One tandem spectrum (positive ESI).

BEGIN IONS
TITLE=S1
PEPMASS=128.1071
55.0543 68 C4H7+ loss of C3H7NO
57.0555 38
58.0629 25
60.0427 35
67.0545 21 C5H7+ loss of C2H7NO
84.0444 38 C4H6NO+ loss of C3H8
84.0801 40 C5H10N+ loss of C2H4O
97.0760 21
100.0753 29 C5H10NO+ loss of C2H4
108.0451 29
120.8906 13
128.1054 100
END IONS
Likely formula C7H13NO ([M+H]+, ion C7H14NO+). Confidence 0.82. RT = 12.1 min.
Structure candidates for C7H13NO [M+H]+, most likely first: 1-(pyrrolidin-1-yl)propan-2-one, CC(=O)CN1CCCC1 (0.10); 2-ethylpiperidin-4-one, CCC1CC(=O)CCN1 (0.03); not listed (0.87)

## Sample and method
Species: Dictyotales
Instrument: UHPLC-ESI-MS qTof
Preparation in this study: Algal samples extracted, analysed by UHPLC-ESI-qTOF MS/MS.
Study design: Metabolomic profiles of a worldwide collection of brown algae of the order Dictyotales were acquired to link chemistry to phylogeny and environment. Runs are individual algal specimens plus methanol blanks.
Project: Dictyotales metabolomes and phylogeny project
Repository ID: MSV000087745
